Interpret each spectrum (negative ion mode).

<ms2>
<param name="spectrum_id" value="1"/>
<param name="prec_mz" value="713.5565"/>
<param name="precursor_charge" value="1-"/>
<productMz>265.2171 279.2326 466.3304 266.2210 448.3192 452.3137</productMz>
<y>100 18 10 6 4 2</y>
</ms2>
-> Tentative formulas, best first: C41H77O9- 0.86. Under C41H77O9-: fragment formulas: 279.2326 C18H31O2-, 265.2171 C17H29O2-. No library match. Retention time: 899 s. Energy setting: 30.

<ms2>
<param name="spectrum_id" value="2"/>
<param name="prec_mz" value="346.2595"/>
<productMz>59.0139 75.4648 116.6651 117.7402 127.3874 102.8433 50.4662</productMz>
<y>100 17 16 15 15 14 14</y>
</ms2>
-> Ion formula C18H36NO5-; adduct and structure open. A better scan would help confirm this. The spectrum may be mixed. Retention time: 795 s. Energy setting: 30.
Peaks:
59.0139: C2H3O2-

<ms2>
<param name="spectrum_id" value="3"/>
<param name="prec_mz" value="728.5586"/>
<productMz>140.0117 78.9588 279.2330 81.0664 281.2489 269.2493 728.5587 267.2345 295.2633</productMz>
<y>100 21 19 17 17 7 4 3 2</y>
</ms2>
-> A weak lead: PE O-36:2, C41H80NO7P, [M-H]-. The spectrum may be mixed. Retention time: 975 s. Energy setting: 30.
Peaks:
78.9588: O3P-
140.0117: C2H7NO4P-
269.2493: C17H33O2-
279.2330: C18H31O2-
281.2489: C18H33O2-
728.5587: C41H79NO7P- precursor

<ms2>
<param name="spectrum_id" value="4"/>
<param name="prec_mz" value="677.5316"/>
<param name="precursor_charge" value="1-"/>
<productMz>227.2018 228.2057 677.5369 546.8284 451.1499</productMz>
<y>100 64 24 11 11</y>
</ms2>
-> A weak lead: PC O-29:0, C37H76NO7P, [M-H]-. The selected precursor is its M+1 isotope peak. Retention time: 916 s. Energy setting: 30.

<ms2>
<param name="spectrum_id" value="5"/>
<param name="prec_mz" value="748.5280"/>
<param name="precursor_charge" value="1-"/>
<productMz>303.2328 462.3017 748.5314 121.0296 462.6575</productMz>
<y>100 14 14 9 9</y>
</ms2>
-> C43H75NO7P-; most likely C43H76NO7P as [M-H]-. No structure assigned. Retention time: 778 s. Energy setting: 30.
Peaks:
121.0296: C7H5O2-
303.2328: C20H31O2-
748.5314: C43H75NO7P- precursor

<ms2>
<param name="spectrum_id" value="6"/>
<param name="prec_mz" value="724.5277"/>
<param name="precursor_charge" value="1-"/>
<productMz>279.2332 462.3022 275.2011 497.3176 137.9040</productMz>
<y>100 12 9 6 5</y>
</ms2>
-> C41H75NO7P-; most likely C41H76NO7P as [M-H]-. No structure assigned. Likely class: Glycerophospholipids. Retention time: 808 s. Energy setting: 30.
Peaks:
275.2011: C18H27O2-
279.2332: C18H31O2-

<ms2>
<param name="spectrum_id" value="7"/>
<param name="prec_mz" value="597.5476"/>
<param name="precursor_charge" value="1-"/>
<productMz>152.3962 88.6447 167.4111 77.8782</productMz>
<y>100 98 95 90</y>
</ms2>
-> Ion formula probably C36H71N2O4-. The selected precursor is its M+2 isotope peak. Retention time: 900 s. Energy setting: 30.

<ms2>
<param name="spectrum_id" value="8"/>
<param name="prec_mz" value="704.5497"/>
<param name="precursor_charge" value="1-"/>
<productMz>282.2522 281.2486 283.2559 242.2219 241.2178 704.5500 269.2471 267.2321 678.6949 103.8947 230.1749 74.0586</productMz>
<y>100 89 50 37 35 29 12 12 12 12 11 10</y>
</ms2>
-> Ion formula probably C39H77NO7P-. The selected precursor is its M+2 isotope peak. Retention time: 918 s. Energy setting: 30.

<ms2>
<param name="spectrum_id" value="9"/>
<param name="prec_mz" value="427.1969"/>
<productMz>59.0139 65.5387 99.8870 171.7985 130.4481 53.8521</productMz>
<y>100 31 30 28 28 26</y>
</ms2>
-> Ion formula probably C21H31O9-. Another ion of the same compound would help confirm this. Some main peaks are unassigned, so the spectrum may be mixed. The spectrum may be mixed. Retention time: 728 s. Energy setting: 30.

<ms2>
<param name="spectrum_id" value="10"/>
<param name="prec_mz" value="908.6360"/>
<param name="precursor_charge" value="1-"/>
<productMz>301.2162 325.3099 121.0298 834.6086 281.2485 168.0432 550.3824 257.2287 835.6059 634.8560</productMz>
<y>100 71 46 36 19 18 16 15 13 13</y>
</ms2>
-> Ion formula C51H91NO10P-; adduct and structure open. Likely class: Glycerophospholipids. Retention time: 924 s. Energy setting: 30.
Peaks:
121.0298: C7H5O2-
168.0432: C4H11NO4P-
281.2485: C18H33O2-
301.2162: C20H29O2-

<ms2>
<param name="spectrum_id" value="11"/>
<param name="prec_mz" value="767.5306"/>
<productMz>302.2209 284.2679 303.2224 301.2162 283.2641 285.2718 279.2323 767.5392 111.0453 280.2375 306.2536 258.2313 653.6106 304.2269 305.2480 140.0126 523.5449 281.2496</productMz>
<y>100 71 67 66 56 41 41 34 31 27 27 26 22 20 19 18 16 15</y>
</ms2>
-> Formula: undetermined. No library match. The spectrum may be mixed. Retention time: 753 s. Energy setting: 30.

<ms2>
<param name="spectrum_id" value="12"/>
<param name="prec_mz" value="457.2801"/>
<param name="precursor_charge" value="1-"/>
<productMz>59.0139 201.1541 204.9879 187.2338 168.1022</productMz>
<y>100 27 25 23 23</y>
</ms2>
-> Tentative formulas, best first: C24H41O8- 0.22. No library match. The spectrum may be mixed. Retention time: 885 s. Energy setting: 30.

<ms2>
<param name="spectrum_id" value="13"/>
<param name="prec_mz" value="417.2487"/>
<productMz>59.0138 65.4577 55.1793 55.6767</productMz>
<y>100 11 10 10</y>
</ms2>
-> Ion formula C21H37O8-; adduct and structure open. A better scan would help confirm this. The spectrum may be mixed. Retention time: 999 s. Energy setting: 30.
Peaks:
59.0138: C2H3O2-

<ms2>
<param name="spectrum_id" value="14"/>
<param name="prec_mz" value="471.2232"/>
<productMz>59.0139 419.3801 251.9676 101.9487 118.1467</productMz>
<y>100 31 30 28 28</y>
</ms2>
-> Ion formula probably C23H35O10-. Another ion of the same compound would help confirm this. Some main peaks are unassigned, so the spectrum may be mixed. The spectrum may be mixed. Retention time: 837 s. Energy setting: 30.

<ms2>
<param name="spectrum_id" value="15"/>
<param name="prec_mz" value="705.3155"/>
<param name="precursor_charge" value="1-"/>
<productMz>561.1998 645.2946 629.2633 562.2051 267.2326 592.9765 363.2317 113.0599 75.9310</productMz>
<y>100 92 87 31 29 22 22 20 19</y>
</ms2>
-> Precursor loses C2H4O2 to 645.2946. Formula: undetermined. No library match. Retention time: 777 s. Energy setting: 30.

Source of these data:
Sample origin: Caenorhabditis elegans
Acquired on: Thermo Orbitrap ID-X Tribrid
Run details: material: whole worms (day 1 adults); medium: NGM plates with OP50, 51 mM NaCl; genotype: osm-8(dr170) ptr-23(dr180) double mutant; time: day 1 adult; method: negative mode lipidomics, C18; sample source: C.Elegans tissue
Title: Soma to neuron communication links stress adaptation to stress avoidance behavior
